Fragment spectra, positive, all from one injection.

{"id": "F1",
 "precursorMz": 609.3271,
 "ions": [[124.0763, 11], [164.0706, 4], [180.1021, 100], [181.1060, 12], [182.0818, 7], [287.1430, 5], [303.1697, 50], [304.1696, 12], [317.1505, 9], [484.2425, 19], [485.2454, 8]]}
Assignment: Likely formula C33H44N4O7 ([M+H]+, ion C33H45N4O7+). Retention time: 278 s.
Possible structures for C33H44N4O7 [M+H]+ (probability): CCC1=C(C)C(Cc2[nH]c(Cc3[nH]c(CC4NC(=O)C(C)=C4CCO)c(C)c3CCC(=O)O)c(CCC(=O)O)c2C)NC1=O 30%; CC=C1C(=O)NC(Cc2[nH]c(Cc3[nH]c(=CC4NC(=O)C(C)C4CC)c(=CO)c3CCC(=O)O)c(CCC(=O)O)c2C)C1C 4%; CCC1C(=O)NC(Cc2[nH]c(Cc3[nH]c(C=C4NC(=O)C(C)C4CC)c(C)c3CCC(=O)O)c(CCC(=O)O)c2C)C1=CO 4%; other 62%
Peak assignments: m/z 317.1505 C17H21N2O4+; m/z 304.1696 C21H22NO+; m/z 303.1697 C17H23N2O3+; m/z 287.1430 C21H19O+; m/z 182.0818 C9H12NO3+; m/z 180.1021 C10H14NO2+; m/z 164.0706 C9H10NO2+; m/z 124.0763 C7H10NO+

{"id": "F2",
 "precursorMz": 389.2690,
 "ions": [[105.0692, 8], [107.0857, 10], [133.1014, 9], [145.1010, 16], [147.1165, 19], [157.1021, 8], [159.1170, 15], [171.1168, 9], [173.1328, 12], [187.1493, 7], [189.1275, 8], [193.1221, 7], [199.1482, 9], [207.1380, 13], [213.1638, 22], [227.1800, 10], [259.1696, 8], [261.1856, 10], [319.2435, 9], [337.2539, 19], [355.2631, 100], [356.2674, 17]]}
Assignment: The ion is C24H37O4+. Retention time: 279 s.

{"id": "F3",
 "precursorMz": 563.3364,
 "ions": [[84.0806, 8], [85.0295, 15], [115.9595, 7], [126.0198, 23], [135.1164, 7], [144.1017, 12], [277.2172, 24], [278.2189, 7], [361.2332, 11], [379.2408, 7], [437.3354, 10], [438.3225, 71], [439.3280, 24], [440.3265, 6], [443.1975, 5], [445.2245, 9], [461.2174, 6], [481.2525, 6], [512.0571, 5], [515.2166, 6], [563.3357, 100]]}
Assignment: Best ion formula, uncertain: C27H51N2O8S+. Retention time: 299 s.
Possible structures for C27H50N2O8S [M+H]+ (probability): C[N+](C)(C)CC(CC(=O)[O-])OC(=O)CCCCCCCC=CCCCCCCCC(=O)NCCS(=O)(=O)O (in silico) 18%; other 82%
Peak assignments: m/z 563.3357 C27H51N2O8S+ (precursor); m/z 445.2245 C22H37O7S+; m/z 438.3225 C25H44NO5+; m/z 361.2332 C17H33N2O6+; m/z 277.2172 C18H29O2+; m/z 144.1017 C7H14NO2+; m/z 135.1164 C10H15+; m/z 84.0806 C5H10N+

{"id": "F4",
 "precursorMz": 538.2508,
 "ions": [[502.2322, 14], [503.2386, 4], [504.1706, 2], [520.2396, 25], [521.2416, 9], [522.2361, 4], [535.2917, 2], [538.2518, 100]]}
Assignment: Best ion formula, uncertain: C30H34F2N3O4+. This scan alone may not settle the call. Retention time: 307 s.
Possible structures for C30H33F2N3O4 [M+H]+ (probability): CC(C)(O)c1ccc(CN2CCC(c3ccc4ncc(C5CCC(=O)NC5=O)cc4c3F)C(C)(O)C2)cc1F 26%; Cc1cccc(C(F)F)c1Oc1ccc(C(C)(C)O)cc1-c1cn(C)c(=O)c2[nH]c(C(=O)NC(C)(C)C)cc12 6%; Cc1cc(F)cc(C)c1Oc1ccc(C(C)(O)CF)cc1-c1cn(C)c(=O)c2[nH]c(C(=O)NC(C)(C)C)cc12 3%; other 65%
Peak assignments: m/z 538.2518 C30H34F2N3O4+ (precursor); m/z 520.2396 C30H32F2N3O3+; m/z 503.2386 C30H31F2N3O2+•

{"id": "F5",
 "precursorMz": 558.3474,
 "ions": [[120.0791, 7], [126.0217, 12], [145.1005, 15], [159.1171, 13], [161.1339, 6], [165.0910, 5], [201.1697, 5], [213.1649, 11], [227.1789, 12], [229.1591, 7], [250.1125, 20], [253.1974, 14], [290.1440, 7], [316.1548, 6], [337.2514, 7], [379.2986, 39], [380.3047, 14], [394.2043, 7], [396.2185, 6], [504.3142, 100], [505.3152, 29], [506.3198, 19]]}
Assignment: Tentatively CC(CCCC(C)C1CCC2C3C(O)CC4CC(O)CCC4(C)C3CC(O)C12C)C(=O)NCCS(=O)(=O)O or a related isomer (C29H51NO7S, [M+H]+). Retention time: 310 s.
Possible structures for C29H51NO7S [M+H]+ (probability): CC(CCCC(C)C1CCC2C3C(O)CC4CC(O)CCC4(C)C3CC(O)C12C)C(=O)NCCS(=O)(=O)O 40%; CC(CCCC(C)C1CCC2C3C(O)CC4CC(O)CC(O)C4(C)C3CCC12C)C(=O)NCCS(=O)(=O)O 6%; other 54%
Peak assignments: m/z 504.3142 C29H46NO4S+; m/z 379.2986 C27H39O+; m/z 229.1591 C16H21O+; m/z 227.1789 C17H23+; m/z 213.1649 C16H21+; m/z 165.0910 C10H13O2+; m/z 159.1171 C12H15+; m/z 145.1005 C11H13+; m/z 126.0217 C2H8NO3S+

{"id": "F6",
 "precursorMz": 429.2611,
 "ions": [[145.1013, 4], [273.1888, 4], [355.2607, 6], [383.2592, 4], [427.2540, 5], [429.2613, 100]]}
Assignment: Best ion formula, uncertain: C24H38NaO5+. Retention time: 315 s.

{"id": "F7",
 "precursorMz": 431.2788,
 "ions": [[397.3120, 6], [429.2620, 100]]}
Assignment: Best ion formula, uncertain: C24H40NaO5+. This ion alone may not settle the call. Retention time: 327 s.

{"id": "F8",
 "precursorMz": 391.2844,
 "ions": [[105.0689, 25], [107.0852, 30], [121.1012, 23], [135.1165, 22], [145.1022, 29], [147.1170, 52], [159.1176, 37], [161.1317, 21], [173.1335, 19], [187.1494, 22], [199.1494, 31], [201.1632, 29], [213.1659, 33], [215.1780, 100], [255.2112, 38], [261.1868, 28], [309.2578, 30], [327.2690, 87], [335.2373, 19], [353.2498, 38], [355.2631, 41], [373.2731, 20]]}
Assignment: The ion is C24H39O4+. Retention time: 328 s.
Peak assignments: m/z 373.2731 C24H37O3+; m/z 355.2631 C24H35O2+; m/z 327.2690 C23H35O+; m/z 309.2578 C23H33+; m/z 255.2112 C19H27+; m/z 201.1632 C15H21+; m/z 173.1335 C13H17+; m/z 161.1317 C12H17+; m/z 159.1176 C12H15+; m/z 147.1170 C11H15+; m/z 145.1022 C11H13+; m/z 135.1165 C10H15+; m/z 121.1012 C9H13+; m/z 107.0852 C8H11+; m/z 105.0689 C8H9+

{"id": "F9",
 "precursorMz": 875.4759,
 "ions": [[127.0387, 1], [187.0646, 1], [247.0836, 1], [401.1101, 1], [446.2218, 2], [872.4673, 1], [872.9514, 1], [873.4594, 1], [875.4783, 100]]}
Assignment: The ion is C45H72NaO15+. This ion alone may not settle the call. Retention time: 354 s.

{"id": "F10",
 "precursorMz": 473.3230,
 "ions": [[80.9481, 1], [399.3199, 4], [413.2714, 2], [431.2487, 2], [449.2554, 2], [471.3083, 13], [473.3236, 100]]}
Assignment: Best ion formula, uncertain: C27H46NaO5+. This scan alone may not settle the call. Retention time: 371 s.

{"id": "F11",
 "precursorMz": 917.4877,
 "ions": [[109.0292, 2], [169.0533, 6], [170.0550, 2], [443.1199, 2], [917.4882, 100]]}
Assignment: Likely formula C47H74O16 ([M+Na]+, ion C47H74NaO16+). This ion alone may not settle the call. Retention time: 373 s.
Peak assignments: m/z 917.4882 C47H74NaO16+ (precursor); m/z 443.1199 C19H23O12+; m/z 109.0292 C6H5O2+

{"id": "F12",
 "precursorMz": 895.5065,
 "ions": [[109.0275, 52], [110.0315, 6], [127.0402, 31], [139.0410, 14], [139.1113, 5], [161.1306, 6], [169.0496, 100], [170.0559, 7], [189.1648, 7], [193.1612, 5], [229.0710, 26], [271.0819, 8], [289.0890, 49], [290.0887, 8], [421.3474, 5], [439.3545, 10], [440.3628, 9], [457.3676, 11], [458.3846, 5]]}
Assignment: Best ion formula, uncertain: C47H75O16+. This ion alone may not settle the call. Retention time: 374 s.
Peak assignments: m/z 457.3676 C30H49O3+; m/z 421.3474 C30H45O+; m/z 271.0819 C12H15O7+; m/z 229.0710 C10H13O6+; m/z 189.1648 C14H21+; m/z 169.0496 C8H9O4+; m/z 139.1113 C9H15O+; m/z 109.0275 C6H5O2+

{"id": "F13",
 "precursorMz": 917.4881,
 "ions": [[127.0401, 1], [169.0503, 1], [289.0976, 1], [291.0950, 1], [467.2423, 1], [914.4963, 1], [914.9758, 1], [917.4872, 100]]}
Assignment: Best ion formula, uncertain: C47H74NaO16+. This ion alone may not settle the call. Retention time: 378 s.

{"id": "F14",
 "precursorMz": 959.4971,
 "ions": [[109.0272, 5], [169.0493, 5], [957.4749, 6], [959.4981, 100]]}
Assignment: The ion is C49H76NaO17+. This ion alone may not settle the call. Retention time: 394 s.

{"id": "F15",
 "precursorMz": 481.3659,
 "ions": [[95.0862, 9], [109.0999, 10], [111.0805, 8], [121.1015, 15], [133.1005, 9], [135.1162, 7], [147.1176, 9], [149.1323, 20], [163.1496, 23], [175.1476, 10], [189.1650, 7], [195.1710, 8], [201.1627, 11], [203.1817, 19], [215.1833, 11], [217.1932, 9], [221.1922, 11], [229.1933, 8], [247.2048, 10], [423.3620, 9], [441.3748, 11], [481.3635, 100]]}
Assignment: Best ion formula, uncertain: C30H50NaO3+. Retention time: 442 s.
Peak assignments: m/z 481.3635 C30H50NaO3+ (precursor); m/z 423.3620 C30H47O+; m/z 247.2048 C17H27O+; m/z 195.1710 C11H24NaO+; m/z 175.1476 C13H19+; m/z 149.1323 C11H17+; m/z 147.1176 C11H15+; m/z 135.1162 C10H15+; m/z 133.1005 C10H13+; m/z 121.1015 C9H13+; m/z 111.0805 C7H11O+; m/z 95.0862 C7H11+

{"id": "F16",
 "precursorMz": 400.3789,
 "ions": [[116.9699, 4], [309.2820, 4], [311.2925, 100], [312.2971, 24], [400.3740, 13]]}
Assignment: The ion is C24H50NO3+. This scan alone may not settle the call. Retention time: 456 s.

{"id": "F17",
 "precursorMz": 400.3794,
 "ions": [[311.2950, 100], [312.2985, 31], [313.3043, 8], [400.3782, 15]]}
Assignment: Tentatively 2-hydroxyethyl-dimethyl-(2-octadecanoyloxyethyl)azanium, CCCCCCCCCCCCCCCCCC(=O)OCC[N+](C)(C)CCO or a related isomer (C24H50NO3, [M]+). Retention time: 458 s.
Possible structures for C24H50NO3 [M]+ (probability): 2-hydroxyethyl-dimethyl-(2-octadecanoyloxyethyl)azanium, CCCCCCCCCCCCCCCCCC(=O)OCC[N+](C)(C)CCO 59%; other 41%
Peak assignments: m/z 400.3782 C24H50NO3+ (precursor); m/z 311.2950 C20H39O2+

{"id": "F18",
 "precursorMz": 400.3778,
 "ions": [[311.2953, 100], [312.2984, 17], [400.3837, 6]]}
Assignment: Tentatively 2-hydroxyethyl-dimethyl-(2-octadecanoyloxyethyl)azanium, CCCCCCCCCCCCCCCCCC(=O)OCC[N+](C)(C)CCO or a related isomer (C24H50NO3, [M]+). Retention time: 463 s.
Possible structures for C24H50NO3 [M]+ (probability): 2-hydroxyethyl-dimethyl-(2-octadecanoyloxyethyl)azanium, CCCCCCCCCCCCCCCCCC(=O)OCC[N+](C)(C)CCO 59%; other 41%
Peak assignments: m/z 311.2953 C20H39O2+

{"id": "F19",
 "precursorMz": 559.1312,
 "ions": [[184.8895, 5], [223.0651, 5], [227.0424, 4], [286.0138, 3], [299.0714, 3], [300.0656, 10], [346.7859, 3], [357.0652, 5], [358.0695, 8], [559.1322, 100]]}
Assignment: Likely siloxane background ion. This scan alone may not settle the call. Retention time: 510 s.

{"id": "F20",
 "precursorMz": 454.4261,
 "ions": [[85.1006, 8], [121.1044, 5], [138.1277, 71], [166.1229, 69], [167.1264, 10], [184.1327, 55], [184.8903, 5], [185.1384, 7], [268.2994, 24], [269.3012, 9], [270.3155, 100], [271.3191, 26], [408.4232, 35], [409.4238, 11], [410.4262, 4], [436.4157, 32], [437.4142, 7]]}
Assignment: Tentatively 10-(octadecylamino)-10-oxodecanoic acid, CCCCCCCCCCCCCCCCCCNC(=O)CCCCCCCCC(=O)O or a related isomer (C28H55NO3, [M+H]+). Retention time: 552 s.
Possible structures for C28H55NO3 [M+H]+ (probability): 10-(octadecylamino)-10-oxodecanoic acid, CCCCCCCCCCCCCCCCCCNC(=O)CCCCCCCCC(=O)O 69%; other 31%
Peak assignments: m/z 436.4157 C28H54NO2+; m/z 270.3155 C18H40N+; m/z 268.2994 C18H38N+; m/z 184.1327 C10H18NO2+; m/z 166.1229 C10H16NO+; m/z 138.1277 C9H16N+; m/z 85.1006 C6H13+

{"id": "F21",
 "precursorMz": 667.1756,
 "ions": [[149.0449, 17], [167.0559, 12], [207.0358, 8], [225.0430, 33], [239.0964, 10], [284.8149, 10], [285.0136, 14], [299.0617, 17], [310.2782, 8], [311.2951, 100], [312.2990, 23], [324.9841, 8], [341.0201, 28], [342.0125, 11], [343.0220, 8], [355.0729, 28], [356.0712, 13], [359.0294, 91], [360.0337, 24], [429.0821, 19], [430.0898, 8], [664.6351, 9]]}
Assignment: Likely siloxane background ion. Retention time: 573 s.

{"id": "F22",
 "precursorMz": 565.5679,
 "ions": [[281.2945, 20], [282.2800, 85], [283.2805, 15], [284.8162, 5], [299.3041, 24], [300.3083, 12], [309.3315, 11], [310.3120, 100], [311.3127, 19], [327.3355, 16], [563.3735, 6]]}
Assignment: The ion is C36H73N2O2+. Retention time: 588 s.

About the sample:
Source: Acinonyx jubatus
Instrument: maXis
Material: feces
Health: healthy
Time: day 22 of diet change
Study: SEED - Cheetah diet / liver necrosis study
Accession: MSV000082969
